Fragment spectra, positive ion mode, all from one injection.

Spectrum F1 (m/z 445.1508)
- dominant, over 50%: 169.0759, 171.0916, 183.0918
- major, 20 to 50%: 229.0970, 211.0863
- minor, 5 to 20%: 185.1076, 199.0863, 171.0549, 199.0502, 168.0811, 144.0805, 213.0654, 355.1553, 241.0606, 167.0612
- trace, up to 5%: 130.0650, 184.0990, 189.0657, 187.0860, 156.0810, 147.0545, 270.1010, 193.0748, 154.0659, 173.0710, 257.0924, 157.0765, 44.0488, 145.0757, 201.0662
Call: Likely formula C24H20N4O5 ([M+H]+, ion C24H21N4O5+). Observed at 365 s.
Peak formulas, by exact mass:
130.0650 = C9H8N+
144.0805 = C10H10N+
167.0612 = C11H7N2+
168.0811 = C12H10N+
169.0759 = C11H9N2+
171.0549 = C10H7N2O+
171.0916 = C11H11N2+
183.0918 = C12H11N2+
185.1076 = C12H13N2+
189.0657 = C10H9N2O2+
199.0502 = C11H7N2O2+
199.0863 = C12H11N2O+
211.0863 = C13H11N2O+
213.0654 = C12H9N2O2+
229.0970 = C13H13N2O2+
241.0606 = C13H9N2O3+
355.1553 = C22H19N4O+ loss of C2H2O4
Structure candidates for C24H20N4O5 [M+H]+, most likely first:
CC(=O)N1C(C)C(=O)N2c3ccccc3C3(CC(n4cnc5ccccc5c4=O)C(=O)O3)C21 (0.10)
CC(=O)c1nc2ccccc2c(=O)n1C1CC2(OC1=O)c1ccccc1N1C(=O)C(C)NC12 (in silico) (0.07)
not listed (0.83)

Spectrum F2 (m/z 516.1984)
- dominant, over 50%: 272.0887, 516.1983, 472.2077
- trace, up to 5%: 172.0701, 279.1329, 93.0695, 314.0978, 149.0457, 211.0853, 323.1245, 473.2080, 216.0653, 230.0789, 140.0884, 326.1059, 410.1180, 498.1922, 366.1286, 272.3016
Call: Likely formula C28H31NO7 ([M+Na]+, ion C28H31NNaO7+). Observed at 327 s.
Peak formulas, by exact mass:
272.0887 = C13H15NNaO4+
472.2077 = C27H31NNaO5+ loss of CO2
516.1983 = C28H31NNaO7+ (precursor)

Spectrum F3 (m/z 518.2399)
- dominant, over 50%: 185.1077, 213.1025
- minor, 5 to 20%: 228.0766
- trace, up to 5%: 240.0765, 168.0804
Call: Tentatively Fiscalin F, COC1(C(C)C)NC(=O)C(CC2(O)c3ccccc3N3C(=O)C(C)(C)NC32)n2c1nc1ccccc1c2=O (C28H31N5O5, [M+H]+). Likely class: Diazanaphthalenes. Observed at 375 s.
Peak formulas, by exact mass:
185.1077 = C12H13N2+
213.1025 = C13H13N2O+
228.0766 = C12H10N3O2+
Structure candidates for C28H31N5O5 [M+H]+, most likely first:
Fiscalin F, COC1(C(C)C)NC(=O)C(CC2(O)c3ccccc3N3C(=O)C(C)(C)NC32)n2c1nc1ccccc1c2=O (0.61)
not listed (0.39)

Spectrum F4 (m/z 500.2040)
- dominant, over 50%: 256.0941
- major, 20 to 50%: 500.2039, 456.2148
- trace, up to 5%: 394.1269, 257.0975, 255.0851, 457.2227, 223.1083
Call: Tentative composition C28H31NNaO6+. This ion alone may not settle the call. Observed at 358 s.
Peak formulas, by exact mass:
256.0941 = C13H15NNaO3+
456.2148 = C27H31NNaO4+ loss of CO2
500.2039 = C28H31NNaO6+ (precursor)

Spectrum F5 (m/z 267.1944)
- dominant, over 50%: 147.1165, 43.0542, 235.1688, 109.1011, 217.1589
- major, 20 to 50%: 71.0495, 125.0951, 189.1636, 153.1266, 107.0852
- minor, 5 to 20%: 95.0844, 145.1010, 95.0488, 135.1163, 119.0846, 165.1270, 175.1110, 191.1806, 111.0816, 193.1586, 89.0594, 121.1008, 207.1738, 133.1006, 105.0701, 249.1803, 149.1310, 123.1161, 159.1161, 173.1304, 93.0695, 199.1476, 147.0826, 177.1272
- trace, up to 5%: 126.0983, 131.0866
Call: Likely formula C16H26O3 ([M+H]+, ion C16H27O3+). Observed at 335 s.
Peak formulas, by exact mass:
43.0542 = C3H7+
71.0495 = C4H7O+ loss of C12H20O2
93.0695 = C7H9+ loss of C9H18O3
95.0488 = C6H7O+ loss of C10H20O2
105.0701 = C8H9+ loss of C8H18O3
107.0852 = C8H11+ loss of C8H16O3
109.1011 = C8H13+ loss of C8H14O3
119.0846 = C9H11+ loss of C7H16O3
121.1008 = C9H13+ loss of C7H14O3
123.1161 = C9H15+ loss of C7H12O3
125.0951 = C8H13O+ loss of C8H14O2
133.1006 = C10H13+ loss of C6H14O3
135.1163 = C10H15+ loss of C6H12O3
145.1010 = C11H13+ loss of C5H14O3
147.1165 = C11H15+ loss of C5H12O3
153.1266 = C10H17O+ loss of C6H10O2
165.1270 = C11H17O+ loss of C5H10O2
177.1272 = C12H17O+ loss of C4H10O2
189.1636 = C14H21+ loss of C2H6O3
193.1586 = C13H21O+ loss of C3H6O2
199.1476 = C15H19+ loss of CH8O3
207.1738 = C14H23O+ loss of C2H4O2
217.1589 = C15H21O+ loss of CH6O2
235.1688 = C15H23O2+ loss of CH4O
Structure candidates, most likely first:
COC(=O)C=C(C)CCC=C(C)CCC1OC1(C)C as [M+H]+ (0.27)
methyl (2E,6E)-3,7,11-trimethyl-10-oxododeca-2,6-dienoate, COC(=O)C=C(C)CCC=C(C)CCC(=O)C(C)C as [M+H]+ (0.08)
Juvenile hormone III diol, COC(=O)C=C(C)CCC=C(C)CCC(O)C(C)(C)O as [M+H-H2O]+ (0.05)
not listed (0.60)

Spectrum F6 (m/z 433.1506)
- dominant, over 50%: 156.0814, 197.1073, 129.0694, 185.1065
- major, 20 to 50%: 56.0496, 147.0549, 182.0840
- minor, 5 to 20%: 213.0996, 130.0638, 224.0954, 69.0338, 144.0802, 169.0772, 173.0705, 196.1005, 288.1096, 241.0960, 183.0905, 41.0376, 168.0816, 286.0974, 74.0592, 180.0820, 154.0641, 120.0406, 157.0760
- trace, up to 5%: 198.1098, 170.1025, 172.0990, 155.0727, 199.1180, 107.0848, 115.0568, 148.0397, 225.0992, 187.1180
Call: Tentatively Tryptoquivaline G, CC1(C)C(=O)N2c3ccccc3C3(CC(n4cnc5ccccc5c4=O)C(=O)O3)C2N1O (C23H20N4O5, [M+H]+). Likely class: Carboxylic acids and derivatives. Observed at 357 s.
Peak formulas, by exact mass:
41.0376 = C3H5+
56.0496 = C3H6N+
69.0338 = C4H5O+
74.0592 = C3H8NO+
107.0848 = C8H11+
129.0694 = C10H9+
144.0802 = C10H10N+
147.0549 = C8H7N2O+
154.0641 = C11H8N+
156.0814 = C11H10N+
157.0760 = C10H9N2+
168.0816 = C12H10N+
173.0705 = C10H9N2O+
182.0840 = C12H10N2+•
185.1065 = C12H13N2+
197.1073 = C13H13N2+
241.0960 = C14H13N2O2+ loss of C9H8N2O3
286.0974 = C18H12N3O+ loss of C5H9NO4
Structure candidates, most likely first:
Tryptoquivaline G, CC1(C)C(=O)N2c3ccccc3C3(CC(n4cnc5ccccc5c4=O)C(=O)O3)C2N1O as [M+H]+ (0.55)
CC1(C)C(=O)N2c3ccccc3C(O)(CC(C(=O)O)n3cnc4ccccc4c3=O)C2N1O as [M+H-H2O]+ (0.05)
not listed (0.40)

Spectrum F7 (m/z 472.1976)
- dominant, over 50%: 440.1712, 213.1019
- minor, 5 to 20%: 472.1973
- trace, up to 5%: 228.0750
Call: Likely formula C26H25N5O4 ([M+H]+, ion C26H26N5O4+). Likely class: Diazanaphthalenes. Observed at 332 s.
Peak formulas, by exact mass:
213.1019 = C13H13N2O+
440.1712 = C25H22N5O3+ loss of CH4O
472.1973 = C26H26N5O4+ (precursor)

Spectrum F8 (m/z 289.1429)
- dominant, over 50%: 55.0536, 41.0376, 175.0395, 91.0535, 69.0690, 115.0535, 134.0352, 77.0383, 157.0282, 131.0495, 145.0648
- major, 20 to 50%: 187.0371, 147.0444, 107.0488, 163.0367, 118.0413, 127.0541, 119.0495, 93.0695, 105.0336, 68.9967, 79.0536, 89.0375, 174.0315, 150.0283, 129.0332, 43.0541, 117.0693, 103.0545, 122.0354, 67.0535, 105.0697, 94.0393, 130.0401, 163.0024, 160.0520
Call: The ion is C17H21O4+. This scan alone may not settle the call. Observed at 358 s.
Peak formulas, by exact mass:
41.0376 = C3H5+
43.0541 = C3H7+
55.0536 = C4H7+
67.0535 = C5H7+
68.9967 = C3HO2+
69.0690 = C5H9+
77.0383 = C6H5+
79.0536 = C6H7+
91.0535 = C7H7+ loss of C10H14O4
93.0695 = C7H9+ loss of C10H12O4
103.0545 = C8H7+ loss of C9H14O4
105.0336 = C7H5O+ loss of C10H16O3
105.0697 = C8H9+ loss of C9H12O4
107.0488 = C7H7O+ loss of C10H14O3
115.0535 = C9H7+ loss of C8H14O4
117.0693 = C9H9+ loss of C8H12O4
118.0413 = C8H6O+•
119.0495 = C8H7O+ loss of C9H14O3
122.0354 = C7H6O2+•
127.0541 = C10H7+ loss of C7H14O4
129.0332 = C9H5O+ loss of C8H16O3
131.0495 = C9H7O+ loss of C8H14O3
134.0352 = C8H6O2+•
145.0648 = C10H9O+ loss of C7H12O3
147.0444 = C9H7O2+ loss of C8H14O2
160.0520 = C10H8O2+•
174.0315 = C10H6O3+•
175.0395 = C10H7O3+ loss of C7H14O

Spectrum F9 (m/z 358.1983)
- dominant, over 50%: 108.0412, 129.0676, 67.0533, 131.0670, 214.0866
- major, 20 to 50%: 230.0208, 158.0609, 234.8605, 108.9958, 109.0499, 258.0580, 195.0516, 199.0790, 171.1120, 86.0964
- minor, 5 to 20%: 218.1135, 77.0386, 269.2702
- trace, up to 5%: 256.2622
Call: Tentative composition C19H29NNaO4+. This ion alone may not settle the call. Observed at 328 s.
Peak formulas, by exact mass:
67.0533 = C5H7+
77.0386 = C6H5+
86.0964 = C5H12N+
108.0412 = C4H7NNaO+
109.0499 = C3H9O4+
158.0609 = C10H8NO+
195.0516 = C9H9NO4+•

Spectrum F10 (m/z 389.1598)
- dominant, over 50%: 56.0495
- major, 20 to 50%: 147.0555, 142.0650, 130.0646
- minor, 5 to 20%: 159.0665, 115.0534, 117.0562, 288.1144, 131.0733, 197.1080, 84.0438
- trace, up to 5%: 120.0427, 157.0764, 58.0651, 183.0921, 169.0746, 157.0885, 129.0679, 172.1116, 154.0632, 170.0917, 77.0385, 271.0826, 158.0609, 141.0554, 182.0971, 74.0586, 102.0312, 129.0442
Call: Low-mass fragments fit 159.0665 C8H7N4+, 142.0650 C10H8N+, 130.0646 C9H8N+, 84.0438 C4H6NO+, 56.0495 C3H6N+. Commonly read as 130.0646 (indole methylene), though other structures fit. Observed at 354 s.

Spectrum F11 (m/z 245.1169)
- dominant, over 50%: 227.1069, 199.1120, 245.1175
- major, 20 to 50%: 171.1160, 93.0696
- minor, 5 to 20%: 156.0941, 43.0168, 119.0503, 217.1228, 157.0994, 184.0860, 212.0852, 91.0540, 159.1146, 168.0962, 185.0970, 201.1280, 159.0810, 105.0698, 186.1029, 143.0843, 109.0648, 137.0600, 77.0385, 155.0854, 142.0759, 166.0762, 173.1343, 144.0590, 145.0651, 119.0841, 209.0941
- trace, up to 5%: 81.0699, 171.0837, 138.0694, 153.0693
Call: Likely formula C15H16O3 ([M+H]+, ion C15H17O3+). Observed at 350 s.
Peak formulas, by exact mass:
77.0385 = C6H5+ loss of C9H12O3
81.0699 = C6H9+ loss of C9H8O3
91.0540 = C7H7+ loss of C8H10O3
93.0696 = C7H9+ loss of C8H8O3
105.0698 = C8H9+ loss of C7H8O3
109.0648 = C7H9O+ loss of C8H8O2
137.0600 = C8H9O2+ loss of C7H8O
145.0651 = C10H9O+ loss of C5H8O2
153.0693 = C12H9+ loss of C3H8O3
155.0854 = C12H11+ loss of C3H6O3
156.0941 = C12H12+•
159.0810 = C11H11O+ loss of C4H6O2
171.1160 = C13H15+ loss of C2H2O3
199.1120 = C14H15O+ loss of CH2O2
201.1280 = C14H17O+ loss of CO2
217.1228 = C14H17O2+ loss of CO
227.1069 = C15H15O2+ loss of H2O
245.1175 = C15H17O3+ (precursor)

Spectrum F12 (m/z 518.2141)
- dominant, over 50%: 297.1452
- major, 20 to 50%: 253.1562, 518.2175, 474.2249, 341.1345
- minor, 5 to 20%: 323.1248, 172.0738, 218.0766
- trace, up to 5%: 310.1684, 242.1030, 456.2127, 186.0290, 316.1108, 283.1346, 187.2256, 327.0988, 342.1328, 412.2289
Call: Tentative composition C28H33NNaO7+. Observed at 323 s.
Peak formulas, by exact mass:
172.0738 = C9H11NNaO+
253.1562 = C16H22NaO+
297.1452 = C17H22NaO3+
323.1248 = C18H20NaO4+ loss of C10H13NO3
474.2249 = C27H33NNaO5+ loss of CO2
518.2175 = C28H33NNaO7+ (precursor)

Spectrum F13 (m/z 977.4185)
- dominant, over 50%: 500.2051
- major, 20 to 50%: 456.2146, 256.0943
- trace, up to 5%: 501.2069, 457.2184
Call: Tentative composition C56H62N2NaO12+. Observed at 346 s.
Peak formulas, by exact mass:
256.0943 = C13H15NNaO3+
456.2146 = C27H31NNaO4+

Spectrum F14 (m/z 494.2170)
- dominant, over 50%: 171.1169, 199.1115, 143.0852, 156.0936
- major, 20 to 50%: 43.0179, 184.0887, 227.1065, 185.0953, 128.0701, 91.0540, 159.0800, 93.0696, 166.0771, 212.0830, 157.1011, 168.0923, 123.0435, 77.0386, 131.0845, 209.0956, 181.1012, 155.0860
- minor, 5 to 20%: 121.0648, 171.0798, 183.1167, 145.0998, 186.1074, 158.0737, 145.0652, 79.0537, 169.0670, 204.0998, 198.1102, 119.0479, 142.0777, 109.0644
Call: Tentative composition C28H32NO7+. This scan alone may not settle the call. Observed at 334 s.
Peak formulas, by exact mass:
43.0179 = C2H3O+
77.0386 = C6H5+
79.0537 = C6H7+
91.0540 = C7H7+
93.0696 = C7H9+
109.0644 = C7H9O+
121.0648 = C8H9O+
123.0435 = C7H7O2+
128.0701 = C6H10NO2+
131.0845 = C10H11+
142.0777 = C11H10+•
143.0852 = C11H11+
145.0652 = C10H9O+
155.0860 = C12H11+
156.0936 = C12H12+•
157.1011 = C12H13+
159.0800 = C11H11O+
166.0771 = C13H10+•
168.0923 = C13H12+•
171.0798 = C12H11O+
171.1169 = C13H15+
181.1012 = C14H13+
183.1167 = C14H15+
184.0887 = C13H12O+•
185.0953 = C13H13O+
199.1115 = C14H15O+
209.0956 = C15H13O+
212.0830 = C14H12O2+•
227.1065 = C15H15O2+

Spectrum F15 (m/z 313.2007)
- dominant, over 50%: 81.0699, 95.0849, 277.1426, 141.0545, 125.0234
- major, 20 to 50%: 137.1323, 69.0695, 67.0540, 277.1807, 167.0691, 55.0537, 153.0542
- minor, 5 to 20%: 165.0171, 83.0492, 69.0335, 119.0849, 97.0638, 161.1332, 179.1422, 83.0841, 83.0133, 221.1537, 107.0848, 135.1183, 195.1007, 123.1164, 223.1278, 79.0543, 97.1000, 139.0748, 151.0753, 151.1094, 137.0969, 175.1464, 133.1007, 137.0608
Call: Likely formula C17H28O5 ([M+H]+, ion C17H29O5+). Observed at 323 s.
Peak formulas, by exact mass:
55.0537 = C4H7+
67.0540 = C5H7+
69.0335 = C4H5O+
69.0695 = C5H9+
79.0543 = C6H7+
81.0699 = C6H9+
83.0133 = C4H3O2+
83.0492 = C5H7O+
95.0849 = C7H11+
97.0638 = C6H9O+
107.0848 = C8H11+
119.0849 = C9H11+ loss of C8H18O5
123.1164 = C9H15+ loss of C8H14O5
125.0234 = C6H5O3+ loss of C11H24O2
133.1007 = C10H13+ loss of C7H16O5
137.0969 = C9H13O+ loss of C8H16O4
137.1323 = C10H17+ loss of C7H12O5
139.0748 = C8H11O2+ loss of C9H18O3
141.0545 = C7H9O3+ loss of C10H20O2
151.0753 = C9H11O2+ loss of C8H18O3
153.0542 = C8H9O3+ loss of C9H20O2
161.1332 = C12H17+ loss of C5H12O5
179.1422 = C12H19O+ loss of C5H10O4
195.1007 = C11H15O3+ loss of C6H14O2
221.1537 = C14H21O2+ loss of C3H8O3

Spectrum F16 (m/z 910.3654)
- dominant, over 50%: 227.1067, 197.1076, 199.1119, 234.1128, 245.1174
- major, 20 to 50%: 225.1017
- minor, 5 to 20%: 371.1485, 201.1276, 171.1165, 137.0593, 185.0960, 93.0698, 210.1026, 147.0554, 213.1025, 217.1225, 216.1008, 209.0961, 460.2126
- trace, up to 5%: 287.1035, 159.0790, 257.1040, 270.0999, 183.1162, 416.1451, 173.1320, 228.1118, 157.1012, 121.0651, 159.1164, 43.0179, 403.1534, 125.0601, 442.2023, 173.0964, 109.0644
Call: Low-mass fragments fit 171.1165 C13H15+, 93.0698 C7H9+. Observed at 353 s.

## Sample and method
Organism: Penicillium atrosanguineum
Instrument: 6545 Q-TOF LC/MS
Study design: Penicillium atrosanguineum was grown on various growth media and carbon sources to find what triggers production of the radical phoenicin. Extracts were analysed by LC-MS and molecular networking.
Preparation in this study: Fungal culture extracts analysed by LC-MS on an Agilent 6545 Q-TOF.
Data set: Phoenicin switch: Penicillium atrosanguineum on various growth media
